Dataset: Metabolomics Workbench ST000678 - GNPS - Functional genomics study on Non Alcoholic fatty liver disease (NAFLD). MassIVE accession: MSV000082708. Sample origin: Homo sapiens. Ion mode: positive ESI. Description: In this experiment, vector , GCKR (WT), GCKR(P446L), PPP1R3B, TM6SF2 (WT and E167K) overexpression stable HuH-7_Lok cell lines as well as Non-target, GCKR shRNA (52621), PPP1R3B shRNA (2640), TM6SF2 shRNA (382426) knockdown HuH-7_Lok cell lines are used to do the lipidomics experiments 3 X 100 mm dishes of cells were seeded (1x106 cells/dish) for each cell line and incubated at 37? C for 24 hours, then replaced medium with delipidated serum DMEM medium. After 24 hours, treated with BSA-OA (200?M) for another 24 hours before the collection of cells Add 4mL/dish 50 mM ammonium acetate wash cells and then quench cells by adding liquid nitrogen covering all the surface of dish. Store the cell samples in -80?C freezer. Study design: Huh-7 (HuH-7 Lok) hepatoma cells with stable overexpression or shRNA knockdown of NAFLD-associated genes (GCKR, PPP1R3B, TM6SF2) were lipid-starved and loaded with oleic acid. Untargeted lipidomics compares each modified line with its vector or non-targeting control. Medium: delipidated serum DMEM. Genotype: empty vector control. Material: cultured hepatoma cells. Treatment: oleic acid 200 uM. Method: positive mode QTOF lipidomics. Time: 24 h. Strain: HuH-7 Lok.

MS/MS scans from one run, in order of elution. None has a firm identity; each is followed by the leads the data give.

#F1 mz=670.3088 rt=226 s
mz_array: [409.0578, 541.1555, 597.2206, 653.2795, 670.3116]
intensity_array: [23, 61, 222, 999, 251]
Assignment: Ranked ion formulas (unconfirmed): C36H45N3NaO8+, score 0.31; C32H48NO14+, score 0.25. Mass differences fit NH3 to 653.2795.

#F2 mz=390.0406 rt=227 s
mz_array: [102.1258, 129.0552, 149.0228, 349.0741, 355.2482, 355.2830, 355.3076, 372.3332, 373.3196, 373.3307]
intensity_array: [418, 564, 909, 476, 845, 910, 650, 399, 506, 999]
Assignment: Low-mass fragments fit 129.0552 C6H9O3+.

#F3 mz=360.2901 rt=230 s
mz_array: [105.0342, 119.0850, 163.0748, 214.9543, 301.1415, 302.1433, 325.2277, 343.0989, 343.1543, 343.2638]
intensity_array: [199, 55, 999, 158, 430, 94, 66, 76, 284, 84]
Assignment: Ion formula probably C23H38NO2+. This scan alone may not settle the call.
Fragment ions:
343.2638: C23H35O2+ (NH3 lost)
163.0748: C10H11O2+
119.0850: C9H11+
105.0342: C7H5O+

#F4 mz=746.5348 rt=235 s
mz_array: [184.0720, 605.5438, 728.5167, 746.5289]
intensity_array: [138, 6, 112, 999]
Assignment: Probably PC 32:2;O, C40H76NO9P, as [M+H]+.
Fragment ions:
746.5289: precursor
728.5167: C40H75NO8P+ (H2O lost)
184.0720: C5H15NO4P+

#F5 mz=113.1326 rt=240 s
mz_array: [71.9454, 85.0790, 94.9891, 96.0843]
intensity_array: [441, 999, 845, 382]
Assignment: Ion formula probably C8H17+.

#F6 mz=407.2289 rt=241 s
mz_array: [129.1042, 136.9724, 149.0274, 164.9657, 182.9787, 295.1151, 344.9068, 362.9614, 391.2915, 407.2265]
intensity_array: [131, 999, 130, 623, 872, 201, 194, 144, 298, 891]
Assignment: Unknown.

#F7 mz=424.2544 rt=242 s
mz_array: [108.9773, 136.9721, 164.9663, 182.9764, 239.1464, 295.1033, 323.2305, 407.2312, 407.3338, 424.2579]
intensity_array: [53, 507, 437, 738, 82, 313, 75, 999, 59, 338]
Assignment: Ion formula probably C20H42NO4S2+. Another ion of the same compound would help confirm this.
Fragment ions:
424.2579: precursor
295.1033: C12H23O4S2+
182.9764: C4H7O4S2+
164.9663: C4H5O3S2+
136.9721: C3H5O2S2+
108.9773: C2H5OS2+

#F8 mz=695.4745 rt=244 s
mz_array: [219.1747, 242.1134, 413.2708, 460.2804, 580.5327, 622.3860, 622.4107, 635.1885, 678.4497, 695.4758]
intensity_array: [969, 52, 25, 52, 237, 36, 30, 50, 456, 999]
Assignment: Ion formula probably C40H63N4O6+.
Fragment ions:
695.4758: precursor
678.4497: C40H60N3O6+ (NH3 lost)
460.2804: C25H38N3O5+
242.1134: C10H16N3O4+
219.1747: C15H23O+

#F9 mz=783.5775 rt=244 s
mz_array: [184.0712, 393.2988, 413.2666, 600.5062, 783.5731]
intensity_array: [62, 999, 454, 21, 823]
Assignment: C46H80NaO8+; most likely C46H80O8 as [M+Na]+. No structure assigned.

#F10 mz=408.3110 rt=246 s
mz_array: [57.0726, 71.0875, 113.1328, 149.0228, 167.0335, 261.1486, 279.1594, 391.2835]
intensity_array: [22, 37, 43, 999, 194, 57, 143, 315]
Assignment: C24H42NO4+; most likely C24H38O4 as [M+NH4]+. No structure assigned. Likely class: Benzene and substituted derivatives.
Fragment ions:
391.2835: C24H39O4+ (NH3 lost)
279.1594: C16H23O4+
167.0335: C8H7O4+
149.0228: C8H5O3+
113.1328: C8H17+
Possible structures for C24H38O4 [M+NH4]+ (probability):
Bis(2-ethylhexyl) terephthalate, CCCCC(CC)COC(=O)c1ccc(C(=O)OCC(CC)CCCC)cc1 0.30
bis(2-ethylhexyl) benzene-1,3-dicarboxylate, CCCCC(CC)COC(=O)c1cccc(C(=O)OCC(CC)CCCC)c1 0.09
dioctyl benzene-1,4-dicarboxylate, CCCCCCCCOC(=O)c1ccc(C(=O)OCCCCCCCC)cc1 0.06
bis(6-methylheptyl) benzene-1,3-dicarboxylate, CC(C)CCCCCOC(=O)c1cccc(C(=O)OCCCCCC(C)C)c1 0.04
dioctyl benzene-1,3-dicarboxylate, CCCCCCCCOC(=O)c1cccc(C(=O)OCCCCCCCC)c1 0.04
something else 0.47

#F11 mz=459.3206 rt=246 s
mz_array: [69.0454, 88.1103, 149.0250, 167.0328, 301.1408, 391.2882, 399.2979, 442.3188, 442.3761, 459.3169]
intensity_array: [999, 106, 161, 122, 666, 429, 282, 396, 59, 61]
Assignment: Ranked ion formulas (unconfirmed): C27H43N2O4+, score 0.23. Mass differences fit C2H4O2 to 399.2979. Low-mass fragments fit 69.0454 C3H5N2+.

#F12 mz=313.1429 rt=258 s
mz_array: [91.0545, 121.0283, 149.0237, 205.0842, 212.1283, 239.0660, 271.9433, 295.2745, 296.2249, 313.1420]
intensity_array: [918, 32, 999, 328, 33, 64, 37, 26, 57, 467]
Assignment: [M+H]+ of C19H20O4; probably Benzyl butyl phthalate, CCCCOC(=O)c1ccccc1C(=O)OCc1ccccc1 or a near isomer. Likely class: Benzene and substituted derivatives.
Fragment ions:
313.1420: precursor
205.0842: C12H13O3+
149.0237: C8H5O3+
91.0545: C7H7+
Possible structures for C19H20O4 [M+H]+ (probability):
Benzyl butyl phthalate, CCCCOC(=O)c1ccccc1C(=O)OCc1ccccc1 0.45
something else 0.55

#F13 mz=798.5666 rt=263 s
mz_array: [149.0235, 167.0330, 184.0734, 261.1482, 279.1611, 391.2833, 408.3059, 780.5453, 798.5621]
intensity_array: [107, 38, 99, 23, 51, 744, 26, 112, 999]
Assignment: C44H81NO9P+; most likely C44H80NO9P as [M+H]+. No structure assigned. Likely class: Glycerophospholipids. This scan alone may not settle the call.
Fragment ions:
798.5621: precursor
391.2833: C24H39O4+
184.0734: C5H15NO4P+
167.0330: C8H7O4+
149.0235: C8H5O3+

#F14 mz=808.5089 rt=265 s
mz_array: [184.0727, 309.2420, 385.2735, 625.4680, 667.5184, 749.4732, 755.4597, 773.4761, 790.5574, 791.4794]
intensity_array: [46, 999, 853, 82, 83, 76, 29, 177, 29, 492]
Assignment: Ion formula probably C44H75NO10P+.
Fragment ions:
791.4794: C44H72O10P+ (NH3 lost)
773.4761: C44H70O9P+ (H2O + NH3 lost)
749.4732: C42H70O9P+ (C2H5NO lost)
667.5184: C43H72O3P+
385.2735: C25H37O3+
309.2420: C19H33O3+
184.0727: C5H15NO4P+

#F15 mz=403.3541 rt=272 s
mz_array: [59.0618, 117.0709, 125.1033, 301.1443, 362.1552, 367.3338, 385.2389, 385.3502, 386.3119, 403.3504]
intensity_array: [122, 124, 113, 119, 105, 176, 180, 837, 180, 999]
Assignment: Mass differences fit 2 H2O to 367.3338.

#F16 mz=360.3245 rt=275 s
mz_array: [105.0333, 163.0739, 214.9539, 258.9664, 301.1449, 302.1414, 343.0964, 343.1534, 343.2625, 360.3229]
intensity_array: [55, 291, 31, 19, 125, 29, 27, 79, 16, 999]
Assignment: Ion formula probably C22H43NNaO+. Another ion of the same compound would help confirm this.

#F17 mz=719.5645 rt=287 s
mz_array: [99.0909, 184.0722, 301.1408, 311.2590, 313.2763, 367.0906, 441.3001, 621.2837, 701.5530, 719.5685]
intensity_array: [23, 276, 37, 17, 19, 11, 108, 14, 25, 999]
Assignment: C39H80N2O7P+; most likely C39H79N2O7P as [M+H]+. No structure assigned.
Fragment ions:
719.5685: precursor
701.5530: C39H78N2O6P+ (H2O lost)
184.0722: C5H15NO4P+
99.0909: C5H11N2+

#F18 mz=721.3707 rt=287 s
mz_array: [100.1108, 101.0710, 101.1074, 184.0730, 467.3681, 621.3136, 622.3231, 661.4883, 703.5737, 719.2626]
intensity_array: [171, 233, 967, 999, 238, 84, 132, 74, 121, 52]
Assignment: Low-mass fragments fit 101.1074 C5H13N2+, 101.0710 C4H9N2O+, 100.1108 C6H14N+.

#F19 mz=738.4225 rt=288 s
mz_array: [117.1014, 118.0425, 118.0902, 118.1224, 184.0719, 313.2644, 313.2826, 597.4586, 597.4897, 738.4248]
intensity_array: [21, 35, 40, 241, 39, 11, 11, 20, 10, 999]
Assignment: Low-mass fragments fit 118.1224 C6H16NO+, 117.1014 C5H13N2O+.

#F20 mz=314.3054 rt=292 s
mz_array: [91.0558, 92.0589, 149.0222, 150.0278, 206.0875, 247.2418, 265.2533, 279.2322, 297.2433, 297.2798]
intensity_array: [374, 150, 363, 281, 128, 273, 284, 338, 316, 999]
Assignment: Mass differences fit NH3 to 297.2798.

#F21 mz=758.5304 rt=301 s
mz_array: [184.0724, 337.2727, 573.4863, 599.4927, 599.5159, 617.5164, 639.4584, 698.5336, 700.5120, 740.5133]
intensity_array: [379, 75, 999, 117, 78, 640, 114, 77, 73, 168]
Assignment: Ion formula probably C41H77NO9P+.
Fragment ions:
617.5164: C39H69O5+
599.5159: C36H72O4P+
573.4863: C37H65O4+
337.2727: C21H37O3+
184.0724: C5H15NO4P+

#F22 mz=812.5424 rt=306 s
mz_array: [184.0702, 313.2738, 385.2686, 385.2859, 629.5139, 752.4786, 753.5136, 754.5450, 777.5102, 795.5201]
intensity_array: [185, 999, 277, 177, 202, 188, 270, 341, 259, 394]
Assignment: A weak lead: PS 38:4, C44H78NO10P, [M+H]+. This scan alone may not settle the call.
Fragment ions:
795.5201: C44H76O10P+ (NH3 lost)
777.5102: C44H74O9P+ (H2O + NH3 lost)
629.5139: C40H69O5+
385.2686: C18H42O6P+
313.2738: C19H37O3+

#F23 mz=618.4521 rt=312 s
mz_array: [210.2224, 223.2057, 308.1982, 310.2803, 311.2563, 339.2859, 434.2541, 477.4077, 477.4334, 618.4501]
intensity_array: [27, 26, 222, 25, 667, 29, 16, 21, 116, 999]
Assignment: Ion formula probably C33H65NO7P+. This scan alone may not settle the call.
Fragment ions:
618.4501: precursor
311.2563: C19H35O3+

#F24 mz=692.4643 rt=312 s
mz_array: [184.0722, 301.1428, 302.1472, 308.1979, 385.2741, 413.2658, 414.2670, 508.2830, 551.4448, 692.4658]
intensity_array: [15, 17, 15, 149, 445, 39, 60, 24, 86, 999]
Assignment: A weak lead: PE O-34:7, C39H66NO7P, [M+H]+.
Fragment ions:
692.4658: precursor
551.4448: C37H59O3+
508.2830: C27H43NO6P+
385.2741: C25H37O3+
308.1979: C14H31NO4P+

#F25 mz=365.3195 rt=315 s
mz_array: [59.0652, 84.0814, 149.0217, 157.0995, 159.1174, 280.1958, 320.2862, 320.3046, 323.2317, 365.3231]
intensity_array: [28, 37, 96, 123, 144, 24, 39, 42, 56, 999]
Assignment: Low-mass fragments fit 159.1174 C12H15+, 84.0814 C5H10N+. Possible markers: 84.0814 (lysine or pipecolate immonium).

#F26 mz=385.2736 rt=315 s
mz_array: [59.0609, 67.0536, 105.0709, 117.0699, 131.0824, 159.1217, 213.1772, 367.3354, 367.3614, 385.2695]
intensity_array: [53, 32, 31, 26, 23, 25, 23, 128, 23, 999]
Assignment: Low-mass fragments fit 117.0699 C9H9+, 67.0536 C5H7+, 59.0609 C2H7N2+.

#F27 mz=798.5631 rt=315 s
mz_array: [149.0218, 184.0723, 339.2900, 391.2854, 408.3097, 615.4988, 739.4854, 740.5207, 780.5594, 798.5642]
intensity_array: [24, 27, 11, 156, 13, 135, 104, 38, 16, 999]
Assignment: Probably PC 34:1;O, C42H82NO9P, as [M+Na]+.
Fragment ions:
798.5642: precursor
739.4854: C39H73NaO9P+ (C3H9N lost)
391.2854: C24H39O4+
339.2900: C21H39O3+
149.0218: C6H6NaO3+

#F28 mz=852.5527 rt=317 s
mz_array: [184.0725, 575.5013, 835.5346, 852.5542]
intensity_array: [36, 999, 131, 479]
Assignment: C43H83NO13P+; most likely C43H79O13P as [M+NH4]+. No structure assigned. Likely class: Glycerophospholipids. This scan alone may not settle the call.
Fragment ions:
852.5542: precursor
835.5346: C43H80O13P+ (NH3 lost)
575.5013: C37H67O4+

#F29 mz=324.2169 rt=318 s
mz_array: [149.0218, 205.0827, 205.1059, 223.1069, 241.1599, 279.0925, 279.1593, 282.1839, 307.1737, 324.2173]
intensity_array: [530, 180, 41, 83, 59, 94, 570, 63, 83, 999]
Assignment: Composition C18H30NO4+; not identified further. This scan alone may not settle the call.

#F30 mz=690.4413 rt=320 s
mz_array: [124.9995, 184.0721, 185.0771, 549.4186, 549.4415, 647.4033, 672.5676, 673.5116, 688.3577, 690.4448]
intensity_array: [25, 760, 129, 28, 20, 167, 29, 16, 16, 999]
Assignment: Ion formula probably C37H66NNaO7P+. Likely class: Glycerophospholipids. Another ion of the same compound would help confirm this.
Fragment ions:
690.4448: precursor
647.4033: C35H61NaO7P+ (C2H5N lost)

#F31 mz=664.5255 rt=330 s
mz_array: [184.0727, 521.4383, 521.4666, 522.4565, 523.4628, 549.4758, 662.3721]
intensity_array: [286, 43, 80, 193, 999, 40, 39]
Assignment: Probably PC O-28:0, C36H74NO7P, as [M+H]+.
Fragment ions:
521.4666: C30H66O4P+
184.0727: C5H15NO4P+

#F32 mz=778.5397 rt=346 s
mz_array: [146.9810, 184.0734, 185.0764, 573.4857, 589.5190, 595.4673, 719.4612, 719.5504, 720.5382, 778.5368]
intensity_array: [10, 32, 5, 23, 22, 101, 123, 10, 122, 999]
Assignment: Probably PC 36:6, C44H76NO8P, as [M+H]+.
Fragment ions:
778.5368: precursor
719.4612: C41H68O8P+ (C3H9N lost)
589.5190: C38H69O4+
573.4857: C37H65O4+
184.0734: C5H15NO4P+

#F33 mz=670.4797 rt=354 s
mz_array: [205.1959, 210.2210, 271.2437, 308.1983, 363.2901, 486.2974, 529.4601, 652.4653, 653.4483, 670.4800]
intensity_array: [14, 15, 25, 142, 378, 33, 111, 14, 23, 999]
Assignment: A weak lead: PE O-32:4, C37H68NO7P, [M+H]+.
Fragment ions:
670.4800: precursor
653.4483: C37H66O7P+ (NH3 lost)
529.4601: C35H61O3+
486.2974: C25H45NO6P+
363.2901: C23H39O3+

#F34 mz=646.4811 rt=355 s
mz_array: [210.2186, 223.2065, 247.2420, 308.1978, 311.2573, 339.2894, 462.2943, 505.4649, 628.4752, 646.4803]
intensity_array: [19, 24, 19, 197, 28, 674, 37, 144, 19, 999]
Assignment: A weak lead: PE O-30:2, C35H68NO7P, [M+H]+.
Fragment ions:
646.4803: precursor
462.2943: C23H45NO6P+
339.2894: C21H39O3+
311.2573: C19H35O3+
308.1978: C14H31NO4P+
